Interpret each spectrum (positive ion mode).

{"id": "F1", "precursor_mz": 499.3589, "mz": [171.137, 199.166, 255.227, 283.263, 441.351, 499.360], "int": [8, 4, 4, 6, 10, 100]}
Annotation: Ion C26H52NaO7+, likely [M+Na]+ of C26H52O7; structure open. Likely class: Fatty Acyls. A better scan would help confirm this. tR 10.3 min.
Possible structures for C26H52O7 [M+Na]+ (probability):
0.33 CCCCCCCCCCCCCCCC(=O)OCCOCCOCCOCCOCCO
0.05 CCCCCCCCOCCOCCOCCOCCOCCOC(=O)CCCCCCC
0.62 something else
Peak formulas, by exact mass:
171.137 C10H19O2+
283.263 C18H35O2+
441.351 C24H50NaO5+
499.360 C26H52NaO7+ (precursor)

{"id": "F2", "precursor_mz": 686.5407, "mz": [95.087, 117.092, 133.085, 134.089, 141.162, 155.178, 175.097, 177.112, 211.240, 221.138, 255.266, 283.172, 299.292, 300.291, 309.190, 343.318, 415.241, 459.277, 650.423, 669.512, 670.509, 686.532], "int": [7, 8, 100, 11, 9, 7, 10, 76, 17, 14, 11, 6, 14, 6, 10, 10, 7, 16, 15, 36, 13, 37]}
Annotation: Ion C35H76NO11+, likely [M+NH4]+ of C35H72O11; structure open. A better scan would help confirm this. tR 9.8 min.
Possible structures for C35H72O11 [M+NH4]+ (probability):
0.33 CCCCCCCCCCCCCCCOCCOCCOCCOCCOCCOCCOCCOCCOCCOCCO
0.67 something else
Peak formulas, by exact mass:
95.087 C7H11+
117.092 C6H13O2+
141.162 C10H21+
155.178 C11H23+
175.097 C8H15O4+
211.240 C15H31+
221.138 C10H21O5+
255.266 C17H35O+
299.292 C19H39O2+
300.291 C18H38NO2+
309.190 C14H29O7+
343.318 C21H43O3+
459.277 C20H43O11+
669.512 C35H73O11+
670.509 C34H72NO11+

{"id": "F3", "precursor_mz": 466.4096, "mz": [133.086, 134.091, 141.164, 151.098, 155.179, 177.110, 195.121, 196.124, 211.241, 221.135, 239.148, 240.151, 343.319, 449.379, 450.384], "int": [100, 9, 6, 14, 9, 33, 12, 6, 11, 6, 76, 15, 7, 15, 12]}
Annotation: [M+NH4]+ of C25H52O6; a weak lead is CCCCCCCCCCCCCCCOCCOCCOCCOCCOCCO or something close to it. Likely class: Organooxygen compounds. tR 10.0 min.
Possible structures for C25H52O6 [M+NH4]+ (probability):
0.53 CCCCCCCCCCCCCCCOCCOCCOCCOCCOCCO
0.47 something else
Peak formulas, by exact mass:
141.164 C10H21+
155.179 C11H23+
195.121 C8H19O5+
211.241 C15H31+
239.148 C10H23O6+
449.379 C25H53O6+

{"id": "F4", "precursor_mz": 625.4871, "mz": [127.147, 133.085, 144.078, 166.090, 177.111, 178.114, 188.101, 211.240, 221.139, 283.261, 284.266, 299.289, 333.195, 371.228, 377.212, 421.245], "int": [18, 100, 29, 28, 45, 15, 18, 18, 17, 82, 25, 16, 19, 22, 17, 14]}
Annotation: [M+H]+ of C33H68O10; a weak lead is CCCCCCCCCCCCCCCOCCOCCOCCOCCOCCOCCOCCOCCOCCO or something close to it. Likely class: Organooxygen compounds. tR 9.8 min.
Possible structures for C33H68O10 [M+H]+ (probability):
0.51 CCCCCCCCCCCCCCCOCCOCCOCCOCCOCCOCCOCCOCCOCCO
0.49 something else
Peak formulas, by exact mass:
127.147 C9H19+
211.240 C15H31+
221.139 C10H21O5+
283.261 C18H35O2+
371.228 C16H35O9+

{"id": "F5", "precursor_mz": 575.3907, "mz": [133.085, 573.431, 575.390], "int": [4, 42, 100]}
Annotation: Best ion formula, uncertain: C29H60KO8+. Another ion of the same compound would help confirm this. tR 9.9 min.

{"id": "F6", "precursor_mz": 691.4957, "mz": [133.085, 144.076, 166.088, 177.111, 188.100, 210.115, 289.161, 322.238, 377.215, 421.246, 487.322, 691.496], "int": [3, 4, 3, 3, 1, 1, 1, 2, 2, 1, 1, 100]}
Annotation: Ion C35H72NaO11+, likely [M+Na]+ of C35H72O11; structure open. tR 9.7 min.
Possible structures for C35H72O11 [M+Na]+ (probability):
0.45 CCCCCCCCCCCCCCCOCCOCCOCCOCCOCCOCCOCCOCCOCCOCCO
0.09 CCCCCCCCCCCCCOCCOCCOCCOCCOCCOCCOCCOCCOCCOCCOCC
0.05 CCCCCCCCCCCCOCC(C)OCC(C)OCC(C)OCCOCCOCCOCCOCCOCCOCCO
0.41 something else
Peak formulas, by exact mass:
487.322 C24H48NaO8+
691.496 C35H72NaO11+ (precursor)

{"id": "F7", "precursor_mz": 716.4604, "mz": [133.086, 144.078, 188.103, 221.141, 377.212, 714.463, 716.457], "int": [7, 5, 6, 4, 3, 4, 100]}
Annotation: Best ion formula, uncertain: C34H70NO12S+. A better scan would help confirm this. tR 9.7 min.

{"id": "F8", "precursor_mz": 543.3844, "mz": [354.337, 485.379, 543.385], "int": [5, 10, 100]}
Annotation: [M+Na]+ of C28H56O8; a weak lead is CCCCCCCCCCCCCCCC(=O)OCCOCCOCCOCCOCCOCCO or something close to it. Another ion of the same compound would help confirm this. tR 10.3 min.

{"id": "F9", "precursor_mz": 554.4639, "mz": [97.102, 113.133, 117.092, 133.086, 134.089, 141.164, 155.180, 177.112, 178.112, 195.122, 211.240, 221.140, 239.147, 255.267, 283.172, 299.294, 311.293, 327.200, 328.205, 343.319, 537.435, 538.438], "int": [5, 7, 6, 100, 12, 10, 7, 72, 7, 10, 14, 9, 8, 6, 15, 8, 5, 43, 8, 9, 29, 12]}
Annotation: [M+NH4]+ of C29H60O8; a weak lead is CCCCCCCCCCCCCCCOCCOCCOCCOCCOCCOCCOCCO or something close to it. Likely class: Organooxygen compounds. tR 9.9 min.
Possible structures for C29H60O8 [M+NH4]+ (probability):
0.54 CCCCCCCCCCCCCCCOCCOCCOCCOCCOCCOCCOCCO
0.46 something else
Peak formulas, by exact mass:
97.102 C7H13+
113.133 C8H17+
117.092 C6H13O2+
141.164 C10H21+
155.180 C11H23+
195.122 C8H19O5+
211.240 C15H31+
239.147 C10H23O6+
255.267 C17H35O+
299.294 C19H39O2+
327.200 C14H31O8+
537.435 C29H61O8+

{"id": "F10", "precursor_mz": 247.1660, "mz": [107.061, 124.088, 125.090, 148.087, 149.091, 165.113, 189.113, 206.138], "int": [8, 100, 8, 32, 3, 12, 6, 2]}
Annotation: Best ion formula, uncertain: C12H19N6+. tR 14.2 min.
Peak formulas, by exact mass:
107.061 C6H7N2+
124.088 C6H10N3+
148.087 C8H10N3+
165.113 C8H13N4+
189.113 C10H13N4+

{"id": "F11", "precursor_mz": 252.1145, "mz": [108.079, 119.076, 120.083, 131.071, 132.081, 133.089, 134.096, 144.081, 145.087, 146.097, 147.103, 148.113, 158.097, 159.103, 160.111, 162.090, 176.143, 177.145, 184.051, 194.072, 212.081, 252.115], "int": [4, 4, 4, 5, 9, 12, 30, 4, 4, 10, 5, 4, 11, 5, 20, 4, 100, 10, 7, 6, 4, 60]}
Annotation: Ranked ion formulas (unconfirmed): C14H19ClNO+ (88% of fragment height). tR 14.2 min.

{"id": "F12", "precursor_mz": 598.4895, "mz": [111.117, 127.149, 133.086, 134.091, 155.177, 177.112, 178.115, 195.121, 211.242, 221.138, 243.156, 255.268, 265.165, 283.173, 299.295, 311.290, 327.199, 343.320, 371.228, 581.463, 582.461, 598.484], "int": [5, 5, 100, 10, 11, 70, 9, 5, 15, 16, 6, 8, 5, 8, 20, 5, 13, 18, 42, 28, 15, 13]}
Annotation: [M+NH4]+ of C31H64O9; a weak lead is CCCCCCCCCCCCCCCOCCOCCOCCOCCOCCOCCOCCOCCO or something close to it. Likely class: Organooxygen compounds. tR 9.8 min.
Possible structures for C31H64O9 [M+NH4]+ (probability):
0.41 CCCCCCCCCCCCCCCOCCOCCOCCOCCOCCOCCOCCOCCO
0.59 something else
Peak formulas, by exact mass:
111.117 C8H15+
127.149 C9H19+
195.121 C8H19O5+
211.242 C15H31+
255.268 C17H35O+
265.165 C12H25O6+
283.173 C12H27O7+
299.295 C19H39O2+
327.199 C14H31O8+
371.228 C16H35O9+
581.463 C31H65O9+
582.461 C30H64NO9+
598.484 C31H68NO9+ (precursor)

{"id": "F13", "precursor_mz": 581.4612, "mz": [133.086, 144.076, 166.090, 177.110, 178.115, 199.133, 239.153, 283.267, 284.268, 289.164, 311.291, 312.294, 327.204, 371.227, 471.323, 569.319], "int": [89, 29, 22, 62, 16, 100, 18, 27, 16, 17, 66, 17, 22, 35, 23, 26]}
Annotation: Best ion formula, uncertain: C31H65O9+. tR 9.9 min.
Possible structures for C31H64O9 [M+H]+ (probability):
0.35 CCCCCCCCCCCCCCCOCCOCCOCCOCCOCCOCCOCCOCCO
0.05 CC(C)CCCC(C)CCCC(C)CCOCCOCCOCCOCCOCCOCCOCCOCCO
0.60 something else
Peak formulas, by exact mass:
199.133 C11H19O3+
289.164 C14H25O6+
311.291 C20H39O2+
327.204 C14H31O8+
371.227 C16H35O9+

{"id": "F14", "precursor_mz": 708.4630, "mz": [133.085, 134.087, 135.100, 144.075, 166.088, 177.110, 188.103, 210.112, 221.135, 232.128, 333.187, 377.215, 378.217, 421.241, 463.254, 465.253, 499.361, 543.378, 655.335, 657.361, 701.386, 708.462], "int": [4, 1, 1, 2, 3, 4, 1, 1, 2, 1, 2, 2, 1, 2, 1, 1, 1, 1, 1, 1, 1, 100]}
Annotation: Small ions: 144.075 C5H10N3O2+, 135.100 C6H15O3+. tR 10.6 min.

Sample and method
Study organism: Homo sapiens
MS platform: maXis
Preparation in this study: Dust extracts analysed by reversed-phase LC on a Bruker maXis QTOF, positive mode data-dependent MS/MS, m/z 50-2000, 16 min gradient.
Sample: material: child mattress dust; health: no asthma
Dataset: Mattress Dust
MassIVE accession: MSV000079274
